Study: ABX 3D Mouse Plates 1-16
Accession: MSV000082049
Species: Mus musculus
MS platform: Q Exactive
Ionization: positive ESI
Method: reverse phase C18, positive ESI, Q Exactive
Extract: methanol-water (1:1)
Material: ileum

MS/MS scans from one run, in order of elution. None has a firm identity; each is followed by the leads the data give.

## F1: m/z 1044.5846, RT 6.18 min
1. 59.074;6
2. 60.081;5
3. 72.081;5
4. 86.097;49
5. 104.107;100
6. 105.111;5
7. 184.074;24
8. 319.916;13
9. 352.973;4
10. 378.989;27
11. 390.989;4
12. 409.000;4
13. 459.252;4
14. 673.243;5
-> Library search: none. No confident formula. Fragments with one fitting formula: 104.107 C5H14NO+, 86.097 C5H12N+, 72.081 C4H10N+.

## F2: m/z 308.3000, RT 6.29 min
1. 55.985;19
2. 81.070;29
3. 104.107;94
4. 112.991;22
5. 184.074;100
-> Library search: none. No confident formula. Fragments with one fitting formula: 104.107 C5H14NO+, 81.070 C6H9+.

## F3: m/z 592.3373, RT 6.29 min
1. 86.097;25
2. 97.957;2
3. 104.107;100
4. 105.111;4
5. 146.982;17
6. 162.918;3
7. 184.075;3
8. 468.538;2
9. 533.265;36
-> Probably LPC 22:5, C30H52NO7P, as [M+Na]+.
Assigned peaks: m/z 533.265 C27H43NaO7P+ (C3H9N lost); m/z 146.982 C2H5NaO4P+; m/z 104.107 C5H14NO+; m/z 86.097 C5H12N+

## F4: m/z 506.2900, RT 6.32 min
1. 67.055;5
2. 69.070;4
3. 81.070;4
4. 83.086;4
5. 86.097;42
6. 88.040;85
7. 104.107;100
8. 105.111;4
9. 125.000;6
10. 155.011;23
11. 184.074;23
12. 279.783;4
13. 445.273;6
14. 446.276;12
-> Tentatively the lipid LPS O-18:3 (C24H44NO8P, [M+H]+).
Assigned peaks: m/z 445.273 C23H42O6P+ (CH3NO2 lost); m/z 184.074 C5H15NO4P+; m/z 155.011 C3H8O5P+; m/z 125.000 C2H6O4P+; m/z 104.107 C5H14NO+; m/z 88.040 C3H6NO2+; m/z 86.097 C5H12N+; m/z 83.086 C6H11+; m/z 81.070 C6H9+; m/z 69.070 C5H9+; m/z 67.055 C5H7+

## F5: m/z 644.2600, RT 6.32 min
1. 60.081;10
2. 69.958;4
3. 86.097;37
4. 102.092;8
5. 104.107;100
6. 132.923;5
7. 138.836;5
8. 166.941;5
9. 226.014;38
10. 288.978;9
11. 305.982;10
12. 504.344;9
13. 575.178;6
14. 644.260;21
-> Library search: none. No confident formula. Fragments with one fitting formula: 104.107 C5H14NO+, 102.092 C5H12NO+, 86.097 C5H12N+, 60.081 C3H10N+.

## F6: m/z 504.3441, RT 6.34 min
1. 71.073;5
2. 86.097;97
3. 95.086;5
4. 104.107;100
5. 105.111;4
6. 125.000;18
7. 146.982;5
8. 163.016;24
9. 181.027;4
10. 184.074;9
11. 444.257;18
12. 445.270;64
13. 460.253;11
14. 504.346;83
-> Tentatively the lipid LPC O-16:0 (C24H52NO6P, [M+Na]+). Another ion of the same compound would help confirm this.
Assigned peaks: m/z 504.346 precursor; m/z 445.270 C21H43NaO6P+ (C3H9N lost); m/z 146.982 C2H5NaO4P+; m/z 104.107 C5H14NO+; m/z 95.086 C7H11+; m/z 86.097 C5H12N+

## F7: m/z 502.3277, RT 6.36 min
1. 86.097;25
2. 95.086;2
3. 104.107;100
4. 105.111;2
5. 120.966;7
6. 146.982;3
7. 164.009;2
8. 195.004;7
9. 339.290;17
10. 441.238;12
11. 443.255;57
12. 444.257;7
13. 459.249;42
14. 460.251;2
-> Ion C24H50NNaO6P+, likely [M+Na]+ of C24H50NO6P; structure open. Class: Glycerophospholipids.
Assigned peaks: m/z 443.255 C21H41NaO6P+ (C3H9N lost); m/z 339.290 C21H39O3+ (C3H11NNaO3P lost); m/z 195.004 C3H9NaO6P+; m/z 104.107 C5H14NO+; m/z 86.097 C5H12N+

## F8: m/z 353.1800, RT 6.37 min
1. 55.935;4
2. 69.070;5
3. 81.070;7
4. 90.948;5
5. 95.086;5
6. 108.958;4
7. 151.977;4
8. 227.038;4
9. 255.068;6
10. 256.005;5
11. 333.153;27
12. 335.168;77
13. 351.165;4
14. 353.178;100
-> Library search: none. Ranked ion formulas (unconfirmed): C19H29O4S+ 0.46. Fragments with one fitting formula: 95.086 C7H11+, 81.070 C6H9+, 69.070 C5H9+.

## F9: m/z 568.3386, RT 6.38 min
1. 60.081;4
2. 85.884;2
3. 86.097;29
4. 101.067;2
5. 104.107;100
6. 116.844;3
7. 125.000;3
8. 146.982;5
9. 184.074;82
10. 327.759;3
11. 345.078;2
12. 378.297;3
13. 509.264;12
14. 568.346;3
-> Tentatively the lipid LPC 22:6 (C30H50NO7P, [M+H]+).
Assigned peaks: m/z 568.346 precursor; m/z 184.074 C5H15NO4P+; m/z 104.107 C5H14NO+; m/z 86.097 C5H12N+

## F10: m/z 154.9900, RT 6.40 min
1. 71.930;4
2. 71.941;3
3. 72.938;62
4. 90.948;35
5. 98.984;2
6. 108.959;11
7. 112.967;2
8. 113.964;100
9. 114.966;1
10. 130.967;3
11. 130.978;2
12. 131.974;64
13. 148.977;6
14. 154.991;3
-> Likely inorganic or metal-containing ion.

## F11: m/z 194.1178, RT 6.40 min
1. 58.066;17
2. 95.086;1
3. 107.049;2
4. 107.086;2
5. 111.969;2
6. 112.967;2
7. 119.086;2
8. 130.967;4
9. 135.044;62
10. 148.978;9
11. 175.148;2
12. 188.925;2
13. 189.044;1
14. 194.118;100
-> [M]+ of C11H16NO2; best candidate, uncertain: (4-carboxyphenyl)methyl-trimethylazanium, C[N+](C)(C)Cc1ccc(C(=O)O)cc1.
Assigned peaks: m/z 194.118 precursor; m/z 135.044 C8H7O2+ (C3H9N lost); m/z 58.066 C3H8N+ (C8H8O2 lost)
Ranked candidates for C11H16NO2 [M]+: (4-carboxyphenyl)methyl-trimethylazanium, C[N+](C)(C)Cc1ccc(C(=O)O)cc1: 56%; (3-carboxyphenyl)methyl-trimethylazanium, C[N+](C)(C)Cc1cccc(C(=O)O)c1: 6%; not listed: 38%

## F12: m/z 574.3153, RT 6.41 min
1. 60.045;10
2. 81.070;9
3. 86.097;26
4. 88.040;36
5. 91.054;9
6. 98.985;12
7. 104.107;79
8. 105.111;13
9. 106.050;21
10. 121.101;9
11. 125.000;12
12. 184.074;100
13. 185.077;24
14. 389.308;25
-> Probably LPS 22:4, C28H48NO9P, as [M+H]+.
Assigned peaks: m/z 184.074 C5H15NO4P+; m/z 125.000 C2H6O4P+; m/z 121.101 C9H13+; m/z 106.050 C3H8NO3+; m/z 104.107 C5H14NO+; m/z 98.985 H4O4P+; m/z 91.054 C7H7+; m/z 88.040 C3H6NO2+; m/z 86.097 C5H12N+; m/z 81.070 C6H9+; m/z 60.045 C2H6NO+

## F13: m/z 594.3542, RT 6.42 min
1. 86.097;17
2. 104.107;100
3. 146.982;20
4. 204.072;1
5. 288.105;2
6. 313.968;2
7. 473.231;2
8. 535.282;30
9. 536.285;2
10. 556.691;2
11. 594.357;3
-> Tentatively the lipid LPC 22:4 (C30H54NO7P, [M+Na]+).
Assigned peaks: m/z 594.357 precursor; m/z 535.282 C27H45NaO7P+ (C3H9N lost); m/z 146.982 C2H5NaO4P+; m/z 104.107 C5H14NO+; m/z 86.097 C5H12N+

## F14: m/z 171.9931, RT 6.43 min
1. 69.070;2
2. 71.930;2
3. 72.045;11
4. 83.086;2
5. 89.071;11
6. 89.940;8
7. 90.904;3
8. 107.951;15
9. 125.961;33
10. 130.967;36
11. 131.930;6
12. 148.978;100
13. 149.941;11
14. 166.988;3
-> Likely inorganic or metal-containing ion.

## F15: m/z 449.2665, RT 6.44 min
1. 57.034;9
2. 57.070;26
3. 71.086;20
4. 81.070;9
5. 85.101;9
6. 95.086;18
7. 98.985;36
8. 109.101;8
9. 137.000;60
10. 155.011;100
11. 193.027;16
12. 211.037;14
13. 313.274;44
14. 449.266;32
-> Tentative composition C22H42O7P+. Another ion of the same compound would help confirm this.
Assigned peaks: m/z 449.266 precursor; m/z 313.274 C19H37O3+ (C3H5O4P lost); m/z 211.037 C6H12O6P+; m/z 193.027 C6H10O5P+; m/z 155.011 C3H8O5P+; m/z 137.000 C3H6O4P+; m/z 109.101 C8H13+; m/z 98.985 H4O4P+; m/z 95.086 C7H11+; m/z 85.101 C6H13+; m/z 81.070 C6H9+; m/z 71.086 C5H11+; m/z 57.070 C4H9+; m/z 57.034 C3H5O+

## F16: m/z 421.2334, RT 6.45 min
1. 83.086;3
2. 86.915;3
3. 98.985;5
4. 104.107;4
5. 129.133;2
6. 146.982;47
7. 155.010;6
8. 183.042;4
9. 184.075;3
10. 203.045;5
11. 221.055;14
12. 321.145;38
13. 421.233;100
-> [M+Na]+ of C18H39O7P, probably Tri(butoxyethyl)phosphate, CCCCOCCOP(=O)(OCCOCCCC)OCCOCCCC. Class: Organic phosphoric acids and derivatives.
Assigned peaks: m/z 421.233 precursor; m/z 321.145 C12H27NaO6P+ (C6H12O lost); m/z 221.055 C6H15NaO5P+; m/z 203.045 C6H13NaO4P+; m/z 146.982 C2H5NaO4P+; m/z 83.086 C6H11+
Ranked candidates for C18H39O7P [M+Na]+: Tri(butoxyethyl)phosphate, CCCCOCCOP(=O)(OCCOCCCC)OCCOCCCC: 84%; tris[2-(2-methylpropoxy)ethyl] phosphate, CC(C)COCCOP(=O)(OCCOCC(C)C)OCCOCC(C)C: 3%; not listed: 13%

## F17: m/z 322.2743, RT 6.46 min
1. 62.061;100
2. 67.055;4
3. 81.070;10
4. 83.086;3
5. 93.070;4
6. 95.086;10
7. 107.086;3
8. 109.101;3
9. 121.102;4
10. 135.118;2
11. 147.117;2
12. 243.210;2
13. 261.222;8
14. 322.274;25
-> Tentatively the lipid NAE 18:3 (C20H35NO2, [M+H]+).
Assigned peaks: m/z 322.274 precursor; m/z 261.222 C18H29O+ (C2H7NO lost); m/z 95.086 C7H11+; m/z 81.070 C6H9+; m/z 67.055 C5H7+; m/z 62.061 C2H8NO+

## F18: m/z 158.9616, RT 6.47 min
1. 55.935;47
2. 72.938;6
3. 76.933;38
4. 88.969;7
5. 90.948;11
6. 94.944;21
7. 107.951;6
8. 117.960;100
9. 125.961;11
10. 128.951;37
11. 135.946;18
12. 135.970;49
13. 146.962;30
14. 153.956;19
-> Likely inorganic or metal-containing ion.

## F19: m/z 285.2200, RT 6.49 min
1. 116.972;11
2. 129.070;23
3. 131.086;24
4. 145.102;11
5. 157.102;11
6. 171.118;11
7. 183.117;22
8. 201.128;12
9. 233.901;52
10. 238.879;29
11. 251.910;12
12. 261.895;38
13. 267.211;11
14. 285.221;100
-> Tentative composition C20H29O+.

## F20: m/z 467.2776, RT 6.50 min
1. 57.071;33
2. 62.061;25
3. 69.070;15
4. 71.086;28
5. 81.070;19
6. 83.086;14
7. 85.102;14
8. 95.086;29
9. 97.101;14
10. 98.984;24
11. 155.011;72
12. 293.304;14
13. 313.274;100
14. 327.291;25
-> Tentative composition C22H44O8P+. This scan alone may not settle the call.
Assigned peaks: m/z 327.291 C20H39O3+ (C2H5O5P lost); m/z 313.274 C19H37O3+ (C3H7O5P lost); m/z 155.011 C3H8O5P+; m/z 98.984 H4O4P+; m/z 97.101 C7H13+; m/z 95.086 C7H11+; m/z 85.102 C6H13+; m/z 83.086 C6H11+; m/z 81.070 C6H9+; m/z 71.086 C5H11+; m/z 69.070 C5H9+; m/z 57.071 C4H9+

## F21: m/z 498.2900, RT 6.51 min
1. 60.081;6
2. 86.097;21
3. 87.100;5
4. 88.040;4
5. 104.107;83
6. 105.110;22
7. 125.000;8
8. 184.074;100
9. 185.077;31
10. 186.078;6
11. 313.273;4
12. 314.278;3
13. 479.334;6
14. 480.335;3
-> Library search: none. No confident formula. Fragments with one fitting formula: 104.107 C5H14NO+, 86.097 C5H12N+, 60.081 C3H10N+.

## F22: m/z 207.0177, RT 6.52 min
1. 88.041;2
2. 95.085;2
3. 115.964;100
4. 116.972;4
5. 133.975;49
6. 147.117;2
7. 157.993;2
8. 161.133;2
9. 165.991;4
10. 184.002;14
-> Likely inorganic or metal-containing ion.

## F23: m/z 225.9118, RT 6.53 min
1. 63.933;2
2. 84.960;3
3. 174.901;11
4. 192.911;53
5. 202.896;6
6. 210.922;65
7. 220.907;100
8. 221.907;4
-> Likely inorganic or metal-containing ion.

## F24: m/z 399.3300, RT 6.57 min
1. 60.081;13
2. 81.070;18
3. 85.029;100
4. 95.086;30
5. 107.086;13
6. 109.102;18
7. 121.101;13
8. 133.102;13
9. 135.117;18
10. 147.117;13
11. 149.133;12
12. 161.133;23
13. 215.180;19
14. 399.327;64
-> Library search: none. No confident formula. Fragments with one fitting formula: 161.133 C12H17+, 149.133 C11H17+, 147.117 C11H15+, 135.117 C10H15+, 133.102 C10H13+, 121.101 C9H13+, 109.102 C8H13+, 107.086 C8H11+, 95.086 C7H11+, 85.029 C4H5O2+, 81.070 C6H9+, 60.081 C3H10N+.

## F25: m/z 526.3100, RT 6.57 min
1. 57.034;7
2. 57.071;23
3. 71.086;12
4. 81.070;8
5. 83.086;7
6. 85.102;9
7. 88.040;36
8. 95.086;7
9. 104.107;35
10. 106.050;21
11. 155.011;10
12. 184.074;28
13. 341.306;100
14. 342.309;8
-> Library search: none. No confident formula. Fragments with one fitting formula: 106.050 C3H8NO3+, 104.107 C5H14NO+, 95.086 C7H11+, 88.040 C3H6NO2+, 85.102 C6H13+, 83.086 C6H11+, 81.070 C6H9+, 71.086 C5H11+, 57.071 C4H9+, 57.034 C3H5O+.

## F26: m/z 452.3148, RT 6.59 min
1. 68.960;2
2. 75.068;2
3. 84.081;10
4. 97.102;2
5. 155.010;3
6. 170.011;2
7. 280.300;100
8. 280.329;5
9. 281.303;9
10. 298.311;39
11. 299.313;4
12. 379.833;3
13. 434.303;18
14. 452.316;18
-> Tentatively the lipid LPE O-17:1 (C22H46NO6P, [M+H]+).
Assigned peaks: m/z 452.316 precursor; m/z 434.303 C22H45NO5P+ (H2O lost); m/z 298.311 C19H40NO+ (C3H7O5P lost); m/z 280.300 C19H38N+ (C3H9O6P lost); m/z 84.081 C5H10N+

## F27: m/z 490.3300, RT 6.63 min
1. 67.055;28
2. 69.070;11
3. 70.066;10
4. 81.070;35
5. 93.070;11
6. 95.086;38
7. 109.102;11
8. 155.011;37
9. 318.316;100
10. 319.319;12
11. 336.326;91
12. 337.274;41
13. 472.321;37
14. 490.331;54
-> Probably LPE O-20:3, C25H48NO6P, as [M+H]+.
Assigned peaks: m/z 490.331 precursor; m/z 472.321 C25H47NO5P+ (H2O lost); m/z 337.274 C21H37O3+ (C4H12NO3P lost); m/z 336.326 C22H42NO+ (C3H7O5P lost); m/z 318.316 C22H40N+ (C3H9O6P lost); m/z 155.011 C3H8O5P+; m/z 109.102 C8H13+; m/z 95.086 C7H11+; m/z 93.070 C7H9+; m/z 81.070 C6H9+; m/z 70.066 C4H8N+; m/z 69.070 C5H9+; m/z 67.055 C5H7+

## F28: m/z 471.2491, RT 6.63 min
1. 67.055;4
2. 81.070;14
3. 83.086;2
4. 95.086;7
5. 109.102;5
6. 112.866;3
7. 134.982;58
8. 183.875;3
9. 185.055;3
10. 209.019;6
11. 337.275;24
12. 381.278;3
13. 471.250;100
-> Tentatively CCCCCC=CCC=CCCCCCCCC(=O)OCC(O)COP(=O)(O)OC or a related isomer (C22H41O7P, [M+Na]+). Class: Glycerophospholipids.
Assigned peaks: m/z 471.250 precursor; m/z 337.275 C21H37O3+ (CH4NaO4P lost); m/z 209.019 C4H11NaO6P+; m/z 134.982 CH5NaO4P+; m/z 109.102 C8H13+; m/z 95.086 C7H11+; m/z 83.086 C6H11+; m/z 81.070 C6H9+; m/z 67.055 C5H7+
Ranked candidates for C22H41O7P [M+Na]+: CCCCCC=CCC=CCCCCCCCC(=O)OCC(O)COP(=O)(O)OC: 54%; CCCCCC=CCC=CCCCCCCCC(=O)OC(CO)COP(=O)(O)OC (in silico): 6%; not listed: 40%

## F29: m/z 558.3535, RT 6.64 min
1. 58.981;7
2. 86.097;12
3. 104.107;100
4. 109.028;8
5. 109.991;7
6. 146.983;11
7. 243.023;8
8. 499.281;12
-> Tentatively the lipid LPC 19:1 (C27H54NO7P, [M+Na]+).
Assigned peaks: m/z 499.281 C24H45NaO7P+ (C3H9N lost); m/z 146.983 C2H5NaO4P+; m/z 109.028 C6H5O2+; m/z 104.107 C5H14NO+; m/z 86.097 C5H12N+
